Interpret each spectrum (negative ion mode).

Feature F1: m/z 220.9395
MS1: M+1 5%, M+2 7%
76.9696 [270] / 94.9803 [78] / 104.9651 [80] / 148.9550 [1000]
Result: Reads as inorganic or metal-containing ion. It comes off at 394 s. Energy setting: 40.

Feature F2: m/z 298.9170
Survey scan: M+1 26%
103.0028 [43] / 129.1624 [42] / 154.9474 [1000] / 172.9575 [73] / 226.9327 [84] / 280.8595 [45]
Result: Reads as inorganic or metal-containing ion. It comes off at 395 s. Energy setting: 40.

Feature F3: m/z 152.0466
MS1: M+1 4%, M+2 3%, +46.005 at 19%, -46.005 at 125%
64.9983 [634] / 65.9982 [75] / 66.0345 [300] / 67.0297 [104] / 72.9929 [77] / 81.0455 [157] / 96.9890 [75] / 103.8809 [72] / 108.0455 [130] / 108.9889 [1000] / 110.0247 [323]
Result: Best ion formula, uncertain: C6H6N3O2-. Much of the strong signal is not assigned to this ion. It comes off at 400 s. Energy setting: 40.

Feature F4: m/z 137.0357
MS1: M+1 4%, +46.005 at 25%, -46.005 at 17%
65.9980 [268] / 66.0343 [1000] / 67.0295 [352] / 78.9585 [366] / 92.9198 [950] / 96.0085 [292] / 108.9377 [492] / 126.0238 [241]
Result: The ion is C6H5N2O2-. It comes off at 402 s. Energy setting: 40.

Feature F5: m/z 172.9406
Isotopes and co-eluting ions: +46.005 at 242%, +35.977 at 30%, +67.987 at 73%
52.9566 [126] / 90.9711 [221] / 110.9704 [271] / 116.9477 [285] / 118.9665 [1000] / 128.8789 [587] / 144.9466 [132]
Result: Reads as inorganic or metal-containing ion. It comes off at 398 s. Energy setting: 40.

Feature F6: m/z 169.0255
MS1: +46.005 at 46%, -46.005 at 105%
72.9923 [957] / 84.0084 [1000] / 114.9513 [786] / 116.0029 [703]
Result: The ion is C6H5N2O4-. A better scan would help confirm this. It comes off at 394 s. Energy setting: 40.
Peak formulas, by exact mass: 84.0084 C3H2NO2- (loss of C3H3NO2) | 72.9923 C2HO3- (loss of C4H4N2O)

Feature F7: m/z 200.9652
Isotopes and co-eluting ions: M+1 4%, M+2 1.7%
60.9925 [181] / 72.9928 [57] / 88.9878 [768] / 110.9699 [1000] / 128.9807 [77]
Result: Reads as inorganic or metal-containing ion. It comes off at 402 s. Energy setting: 40.

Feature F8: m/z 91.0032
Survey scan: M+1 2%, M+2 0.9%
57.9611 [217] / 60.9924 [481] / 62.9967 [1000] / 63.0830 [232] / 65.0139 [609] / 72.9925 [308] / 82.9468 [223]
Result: Losses from the precursor: H2O to 72.9925, CH2O to 60.9924. It comes off at 398 s. Energy setting: 40.

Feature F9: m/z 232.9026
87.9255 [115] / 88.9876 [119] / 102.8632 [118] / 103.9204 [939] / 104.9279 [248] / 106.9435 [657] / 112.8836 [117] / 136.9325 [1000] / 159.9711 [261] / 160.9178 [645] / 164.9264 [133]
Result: Reads as inorganic or metal-containing ion. The spectrum may be mixed. It comes off at 398 s. Energy setting: 40.

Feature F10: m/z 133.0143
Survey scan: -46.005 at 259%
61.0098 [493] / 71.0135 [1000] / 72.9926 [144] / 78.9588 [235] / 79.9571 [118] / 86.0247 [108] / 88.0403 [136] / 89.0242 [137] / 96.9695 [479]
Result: The ion is C4H5O5-. It comes off at 393 s. Energy setting: 40.

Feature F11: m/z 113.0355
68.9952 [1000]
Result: Likely formula C4H6N2O2 ([M-H]-, ion C4H5N2O2-). Much of the strong signal is not assigned to this ion. The spectrum may be mixed. It comes off at 398 s. Energy setting: 40.

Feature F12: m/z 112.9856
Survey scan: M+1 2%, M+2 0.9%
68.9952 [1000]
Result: [M-H]- of C2HF3O2, probably Trifluoroacetic acid, O=C(O)C(F)(F)F. A better scan would help confirm this. It comes off at 401 s. Energy setting: 40.
Ranked candidates for C2HF3O2 [M-H]-: Trifluoroacetic acid, O=C(O)C(F)(F)F: 0.77 | other: 0.23
Peak formulas, by exact mass: 68.9952 CF3- (loss of CO2)

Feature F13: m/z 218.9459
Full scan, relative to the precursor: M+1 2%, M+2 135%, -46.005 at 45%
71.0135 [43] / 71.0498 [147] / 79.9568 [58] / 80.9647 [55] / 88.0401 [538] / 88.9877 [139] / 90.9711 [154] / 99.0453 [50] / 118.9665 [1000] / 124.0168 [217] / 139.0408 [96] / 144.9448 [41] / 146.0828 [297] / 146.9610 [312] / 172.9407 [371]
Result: Reads as inorganic or metal-containing ion. It comes off at 397 s. Energy setting: 40.

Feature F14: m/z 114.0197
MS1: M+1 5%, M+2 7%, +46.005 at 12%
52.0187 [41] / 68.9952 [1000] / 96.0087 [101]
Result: Likely formula C4H5NO3 ([M-H]-, ion C4H4NO3-). Much of the strong signal is not assigned to this ion. It comes off at 398 s. Energy setting: 40.

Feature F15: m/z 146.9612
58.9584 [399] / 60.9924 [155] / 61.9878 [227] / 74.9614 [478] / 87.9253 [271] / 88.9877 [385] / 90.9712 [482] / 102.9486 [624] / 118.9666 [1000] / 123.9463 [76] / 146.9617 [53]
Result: Reads as inorganic or metal-containing ion. The spectrum may be mixed. It comes off at 401 s. Energy setting: 40.

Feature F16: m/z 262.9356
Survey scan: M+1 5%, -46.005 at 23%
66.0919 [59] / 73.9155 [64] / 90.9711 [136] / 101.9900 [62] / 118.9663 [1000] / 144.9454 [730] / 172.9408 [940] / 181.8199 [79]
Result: Reads as inorganic or metal-containing ion. It comes off at 401 s. Energy setting: 40.

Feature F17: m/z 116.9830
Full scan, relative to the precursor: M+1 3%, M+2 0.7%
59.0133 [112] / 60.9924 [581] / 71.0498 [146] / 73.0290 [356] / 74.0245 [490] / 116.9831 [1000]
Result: Likely formula C3H2O5 ([M-H]-, ion C3HO5-). It comes off at 399 s. Energy setting: 40.

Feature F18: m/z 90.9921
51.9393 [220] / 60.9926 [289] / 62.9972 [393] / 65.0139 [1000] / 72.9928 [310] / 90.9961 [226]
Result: Losses from the precursor: CO to 62.9972. The spectrum may be mixed. It comes off at 398 s. Energy setting: 40.

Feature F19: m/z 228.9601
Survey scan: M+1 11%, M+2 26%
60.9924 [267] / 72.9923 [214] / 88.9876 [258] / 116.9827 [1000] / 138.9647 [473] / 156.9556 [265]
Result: Reads as inorganic or metal-containing ion. It comes off at 395 s. Energy setting: 40.

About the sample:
Species: Canis lupus familiaris
Instrument: Thermo Q Exactive Orbitrap
Material: serum
Run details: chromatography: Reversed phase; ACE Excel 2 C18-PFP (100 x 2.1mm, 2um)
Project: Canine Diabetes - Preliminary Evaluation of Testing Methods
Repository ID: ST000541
